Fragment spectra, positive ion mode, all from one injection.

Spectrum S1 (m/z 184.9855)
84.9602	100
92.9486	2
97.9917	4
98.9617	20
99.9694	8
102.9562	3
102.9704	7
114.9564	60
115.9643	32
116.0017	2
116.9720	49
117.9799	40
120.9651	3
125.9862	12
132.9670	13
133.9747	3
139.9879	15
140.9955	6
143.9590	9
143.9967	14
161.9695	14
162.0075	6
Likely inorganic or metal-containing ion. RT 5.6 min.

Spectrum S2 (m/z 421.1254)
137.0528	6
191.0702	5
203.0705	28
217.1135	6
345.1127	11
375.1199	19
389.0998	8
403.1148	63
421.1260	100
Likely formula C22H22O7 ([M+Na]+, ion C22H22NaO7+). RT 5.7 min.
Peak assignments: 421.1260 C22H22NaO7+ (precursor); 403.1148 C22H20NaO6+ loss of H2O; 389.0998 C21H18NaO6+ loss of CH4O; 375.1199 C21H20NaO5+ loss of CH2O2; 345.1127 C22H17O4+ loss of H5NaO3; 203.0705 C12H11O3+; 191.0702 C11H11O3+

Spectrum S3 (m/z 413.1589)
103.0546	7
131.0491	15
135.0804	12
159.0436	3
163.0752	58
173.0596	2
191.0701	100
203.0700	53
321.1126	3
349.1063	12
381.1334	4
Best ion formula, uncertain: C23H25O7+. RT 5.7 min.
Peak assignments: 381.1334 C22H21O6+ loss of CH4O; 203.0700 C12H11O3+; 191.0701 C11H11O3+; 163.0752 C10H11O2+; 135.0804 C9H11O+; 131.0491 C9H7O+; 103.0546 C8H7+

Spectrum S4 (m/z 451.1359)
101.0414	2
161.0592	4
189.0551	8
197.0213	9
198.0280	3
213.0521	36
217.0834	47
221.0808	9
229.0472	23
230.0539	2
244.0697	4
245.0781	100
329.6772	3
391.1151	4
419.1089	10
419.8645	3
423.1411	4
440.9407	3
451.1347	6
Likely formula C23H24O8 ([M+Na]+, ion C23H24NaO8+). RT 5.8 min.
Peak assignments: 451.1347 C23H24NaO8+ (precursor); 391.1151 C21H20NaO6+ loss of C2H4O2; 245.0781 C12H14NaO4+; 229.0472 C11H10NaO4+; 221.0808 C12H13O4+; 217.0834 C11H14NaO3+; 213.0521 C11H10NaO3+; 197.0213 C10H6NaO3+; 189.0551 C11H9O3+; 161.0592 C10H9O2+

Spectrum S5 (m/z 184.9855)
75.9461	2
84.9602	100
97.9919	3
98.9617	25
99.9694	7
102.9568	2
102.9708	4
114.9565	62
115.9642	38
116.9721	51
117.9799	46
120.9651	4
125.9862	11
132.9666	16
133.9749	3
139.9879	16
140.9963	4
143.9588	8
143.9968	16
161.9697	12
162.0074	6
Likely inorganic or metal-containing ion. RT 5.8 min.

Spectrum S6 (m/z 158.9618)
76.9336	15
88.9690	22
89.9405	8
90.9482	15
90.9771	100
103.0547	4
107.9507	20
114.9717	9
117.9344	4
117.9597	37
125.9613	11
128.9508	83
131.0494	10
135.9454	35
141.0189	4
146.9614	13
Likely inorganic or metal-containing ion. RT 5.8 min.

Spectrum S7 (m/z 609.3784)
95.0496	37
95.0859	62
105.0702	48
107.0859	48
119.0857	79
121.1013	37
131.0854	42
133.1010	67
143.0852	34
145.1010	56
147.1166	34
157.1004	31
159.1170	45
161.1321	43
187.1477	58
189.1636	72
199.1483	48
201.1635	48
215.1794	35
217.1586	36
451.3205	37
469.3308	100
Best ion formula, uncertain: C37H53O7+. RT 5.8 min.
Peak assignments: 469.3308 C30H45O4+ loss of C7H8O3; 451.3205 C30H43O3+ loss of C7H10O4; 217.1586 C15H21O+; 215.1794 C16H23+; 201.1635 C15H21+; 199.1483 C15H19+; 189.1636 C14H21+; 187.1477 C14H19+; 161.1321 C12H17+; 159.1170 C12H15+; 147.1166 C11H15+; 145.1010 C11H13+; 143.0852 C11H11+; 133.1010 C10H13+; 131.0854 C10H11+; 121.1013 C9H13+; 119.0857 C9H11+; 107.0859 C8H11+; 105.0702 C8H9+; 95.0859 C7H11+; 95.0496 C6H7O+

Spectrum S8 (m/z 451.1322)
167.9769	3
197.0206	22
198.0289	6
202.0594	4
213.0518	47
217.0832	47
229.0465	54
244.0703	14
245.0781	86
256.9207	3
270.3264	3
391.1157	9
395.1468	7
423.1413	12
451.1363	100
Candidate ion formulas, none certain: C18H24N2NaO10+ (80% of fragment height). RT 5.9 min.

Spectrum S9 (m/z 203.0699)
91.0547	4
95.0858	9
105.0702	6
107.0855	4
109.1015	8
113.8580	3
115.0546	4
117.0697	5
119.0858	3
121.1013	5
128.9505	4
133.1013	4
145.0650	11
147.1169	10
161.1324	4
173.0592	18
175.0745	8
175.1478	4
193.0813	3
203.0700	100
Ion formula C12H11O3+; adduct and structure open. RT 5.9 min.

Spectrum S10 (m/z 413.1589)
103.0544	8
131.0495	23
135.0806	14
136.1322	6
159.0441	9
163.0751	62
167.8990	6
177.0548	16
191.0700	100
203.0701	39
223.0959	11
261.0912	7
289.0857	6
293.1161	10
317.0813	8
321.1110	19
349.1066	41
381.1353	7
Best ion formula, uncertain: C23H25O7+. RT 5.9 min.
Peak assignments: 349.1066 C21H17O5+ loss of C2H8O2; 317.0813 C20H13O4+ loss of C3H12O3; 261.0912 C18H13O2+ loss of C5H12O5; 223.0959 C12H15O4+ loss of C11H10O3; 203.0701 C12H11O3+; 191.0700 C11H11O3+; 177.0548 C10H9O3+; 163.0751 C10H11O2+; 159.0441 C10H7O2+; 135.0806 C9H11O+; 131.0495 C9H7O+; 103.0544 C8H7+

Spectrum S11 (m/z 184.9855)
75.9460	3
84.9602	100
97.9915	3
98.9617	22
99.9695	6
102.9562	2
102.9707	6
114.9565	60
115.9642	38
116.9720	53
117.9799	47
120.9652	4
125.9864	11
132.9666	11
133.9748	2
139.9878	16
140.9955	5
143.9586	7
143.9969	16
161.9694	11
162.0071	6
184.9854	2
Likely inorganic or metal-containing ion. RT 5.9 min.

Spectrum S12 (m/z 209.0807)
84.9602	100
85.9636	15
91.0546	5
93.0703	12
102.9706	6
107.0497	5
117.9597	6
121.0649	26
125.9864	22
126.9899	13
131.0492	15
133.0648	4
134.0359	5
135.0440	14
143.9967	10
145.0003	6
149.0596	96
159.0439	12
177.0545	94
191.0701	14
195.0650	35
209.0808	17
Ion formula C11H13O4+; adduct and structure open. RT 6.0 min.
Peak assignments: 209.0808 C11H13O4+ (precursor); 195.0650 C10H11O4+ loss of CH2; 191.0701 C11H11O3+ loss of H2O; 177.0545 C10H9O3+ loss of CH4O; 159.0439 C10H7O2+ loss of CH6O2; 149.0596 C9H9O2+ loss of C2H4O2; 135.0440 C8H7O2+ loss of C3H6O2; 133.0648 C9H9O+ loss of C2H4O3; 131.0492 C9H7O+ loss of C2H6O3; 121.0649 C8H9O+ loss of C3H4O3; 107.0497 C7H7O+ loss of C4H6O3; 93.0703 C7H9+ loss of C4H4O4; 91.0546 C7H7+ loss of C4H6O4

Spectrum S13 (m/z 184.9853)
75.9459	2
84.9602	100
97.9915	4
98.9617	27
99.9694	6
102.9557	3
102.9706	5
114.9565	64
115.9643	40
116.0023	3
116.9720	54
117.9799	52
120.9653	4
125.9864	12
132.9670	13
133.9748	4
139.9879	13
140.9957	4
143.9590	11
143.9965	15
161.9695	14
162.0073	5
Likely inorganic or metal-containing ion. RT 6.0 min.

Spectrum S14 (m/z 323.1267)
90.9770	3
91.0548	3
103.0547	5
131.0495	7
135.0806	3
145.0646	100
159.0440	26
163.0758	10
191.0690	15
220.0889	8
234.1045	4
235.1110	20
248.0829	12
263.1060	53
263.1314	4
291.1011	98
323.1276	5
Best ion formula, uncertain: C20H19O4+. RT 6.0 min.
Peak assignments: 323.1276 C20H19O4+ (precursor); 291.1011 C19H15O3+ loss of CH4O; 248.0829 C17H12O2+•; 163.0758 C10H11O2+ loss of C10H8O2; 159.0440 C10H7O2+ loss of C10H12O2; 145.0646 C10H9O+ loss of C10H10O3; 131.0495 C9H7O+ loss of C11H12O3; 103.0547 C8H7+

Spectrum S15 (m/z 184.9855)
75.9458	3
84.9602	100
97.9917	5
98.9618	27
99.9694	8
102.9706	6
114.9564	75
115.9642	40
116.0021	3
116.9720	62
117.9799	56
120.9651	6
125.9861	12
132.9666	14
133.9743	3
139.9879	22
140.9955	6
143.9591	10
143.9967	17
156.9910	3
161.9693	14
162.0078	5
Likely inorganic or metal-containing ion. RT 6.1 min.

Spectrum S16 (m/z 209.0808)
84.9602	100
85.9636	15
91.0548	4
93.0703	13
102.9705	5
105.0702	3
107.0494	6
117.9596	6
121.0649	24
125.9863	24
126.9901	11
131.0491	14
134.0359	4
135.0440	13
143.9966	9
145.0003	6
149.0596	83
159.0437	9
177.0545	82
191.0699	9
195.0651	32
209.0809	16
Ion formula C11H13O4+; adduct and structure open. RT 6.1 min.
Peak assignments: 209.0809 C11H13O4+ (precursor); 195.0651 C10H11O4+ loss of CH2; 191.0699 C11H11O3+ loss of H2O; 177.0545 C10H9O3+ loss of CH4O; 159.0437 C10H7O2+ loss of CH6O2; 149.0596 C9H9O2+ loss of C2H4O2; 135.0440 C8H7O2+ loss of C3H6O2; 131.0491 C9H7O+ loss of C2H6O3; 121.0649 C8H9O+ loss of C3H4O3; 107.0494 C7H7O+ loss of C4H6O3; 93.0703 C7H9+ loss of C4H4O4; 91.0548 C7H7+ loss of C4H6O4

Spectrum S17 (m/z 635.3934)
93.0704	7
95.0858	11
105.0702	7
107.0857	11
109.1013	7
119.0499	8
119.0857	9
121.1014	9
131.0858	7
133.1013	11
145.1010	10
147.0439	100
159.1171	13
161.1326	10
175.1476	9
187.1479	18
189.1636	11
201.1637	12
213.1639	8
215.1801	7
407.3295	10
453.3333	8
[M+H]+ of C39H54O7; a weak lead is 3-O-Coumaroylarjunolic acid, CC1(C)CCC2(C(=O)O)CCC3(C)C(=CCC4C5(C)CC(O)C(OC(=O)C=Cc6ccc(O)cc6)C(C)(CO)C5CCC43C)C2C1 or something close to it. Likely class: Prenol lipids. RT 6.2 min.
Chance of each structure for C39H54O7 [M+H]+: 3-O-trans-p-coumaroyltormentic acid, CC1CCC2(C(=O)O)CCC3(C)C(=CCC4C5(C)CC(O)C(OC(=O)C=Cc6ccc(O)cc6)C(C)(C)C5CCC43C)C2C1(C)O: 17%; 3-O-Coumaroylarjunolic acid, CC1(C)CCC2(C(=O)O)CCC3(C)C(=CCC4C5(C)CC(O)C(OC(=O)C=Cc6ccc(O)cc6)C(C)(CO)C5CCC43C)C2C1: 4%; CC1(C)CCC2(C(=O)O)CCC3(C)C(=CCC4C5(C)CC(O)C(O)C(C)(COC(=O)C=Cc6ccc(O)cc6)C5CCC43C)C2C1: 4%; 3-O-Coumaroylasiatic acid, CC1CCC2(C(=O)O)CCC3(C)C(=CCC4C5(C)CC(O)C(OC(=O)C=Cc6ccc(O)cc6)C(C)(CO)C5CCC43C)C2C1C: 3%; something else: 72%
Peak assignments: 215.1801 C16H23+; 213.1639 C16H21+; 201.1637 C15H21+; 189.1636 C14H21+; 187.1479 C14H19+; 175.1476 C13H19+; 161.1326 C12H17+; 159.1171 C12H15+; 147.0439 C9H7O2+; 145.1010 C11H13+; 133.1013 C10H13+; 131.0858 C10H11+; 121.1014 C9H13+; 119.0857 C9H11+; 119.0499 C8H7O+; 109.1013 C8H13+; 107.0857 C8H11+; 105.0702 C8H9+; 95.0858 C7H11+; 93.0704 C7H9+

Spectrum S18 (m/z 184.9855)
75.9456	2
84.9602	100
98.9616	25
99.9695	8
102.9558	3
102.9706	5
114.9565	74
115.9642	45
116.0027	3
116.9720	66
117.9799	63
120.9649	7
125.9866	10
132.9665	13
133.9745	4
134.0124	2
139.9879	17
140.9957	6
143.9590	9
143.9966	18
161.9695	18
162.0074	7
Likely inorganic or metal-containing ion. RT 6.2 min.

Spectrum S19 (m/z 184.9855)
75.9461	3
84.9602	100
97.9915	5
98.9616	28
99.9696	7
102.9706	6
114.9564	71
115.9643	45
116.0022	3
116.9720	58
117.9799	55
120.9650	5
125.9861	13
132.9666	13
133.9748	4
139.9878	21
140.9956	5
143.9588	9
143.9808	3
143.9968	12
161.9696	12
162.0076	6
Likely inorganic or metal-containing ion. RT 6.3 min.

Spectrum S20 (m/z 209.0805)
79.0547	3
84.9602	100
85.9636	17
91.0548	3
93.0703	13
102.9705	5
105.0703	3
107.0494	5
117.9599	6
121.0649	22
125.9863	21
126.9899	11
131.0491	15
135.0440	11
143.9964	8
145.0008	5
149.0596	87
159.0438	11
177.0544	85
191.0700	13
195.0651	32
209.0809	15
Ion formula C11H13O4+; adduct and structure open. RT 6.3 min.
Peak assignments: 209.0809 C11H13O4+ (precursor); 195.0651 C10H11O4+ loss of CH2; 191.0700 C11H11O3+ loss of H2O; 177.0544 C10H9O3+ loss of CH4O; 159.0438 C10H7O2+ loss of CH6O2; 149.0596 C9H9O2+ loss of C2H4O2; 135.0440 C8H7O2+ loss of C3H6O2; 131.0491 C9H7O+ loss of C2H6O3; 121.0649 C8H9O+ loss of C3H4O3; 107.0494 C7H7O+ loss of C4H6O3; 93.0703 C7H9+ loss of C4H4O4

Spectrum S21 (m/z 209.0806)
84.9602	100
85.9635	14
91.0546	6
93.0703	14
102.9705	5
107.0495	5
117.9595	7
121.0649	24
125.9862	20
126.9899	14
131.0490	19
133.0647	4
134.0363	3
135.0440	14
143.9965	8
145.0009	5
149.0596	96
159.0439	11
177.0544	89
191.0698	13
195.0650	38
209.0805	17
Ion formula C11H13O4+; adduct and structure open. RT 6.4 min.
Peak assignments: 209.0805 C11H13O4+ (precursor); 195.0650 C10H11O4+ loss of CH2; 191.0698 C11H11O3+ loss of H2O; 177.0544 C10H9O3+ loss of CH4O; 159.0439 C10H7O2+ loss of CH6O2; 149.0596 C9H9O2+ loss of C2H4O2; 135.0440 C8H7O2+ loss of C3H6O2; 131.0490 C9H7O+ loss of C2H6O3; 121.0649 C8H9O+ loss of C3H4O3; 107.0495 C7H7O+ loss of C4H6O3; 93.0703 C7H9+ loss of C4H4O4; 91.0546 C7H7+ loss of C4H6O4

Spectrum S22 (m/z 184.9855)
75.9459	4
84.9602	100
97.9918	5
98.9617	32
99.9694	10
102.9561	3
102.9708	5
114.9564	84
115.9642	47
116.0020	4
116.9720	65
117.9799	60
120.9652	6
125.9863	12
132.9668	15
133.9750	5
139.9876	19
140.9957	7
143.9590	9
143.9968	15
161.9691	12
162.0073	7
Likely inorganic or metal-containing ion. RT 6.4 min.

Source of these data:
Organism: Stachytarpheta cayennensis
Mass spectrometer: Q Exactive
Method: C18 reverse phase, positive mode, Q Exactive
Material: plant
Extract: methanol-water (4:1)
Latitude and longitude as deposited: 21.59 N, 157.96 W
Dataset: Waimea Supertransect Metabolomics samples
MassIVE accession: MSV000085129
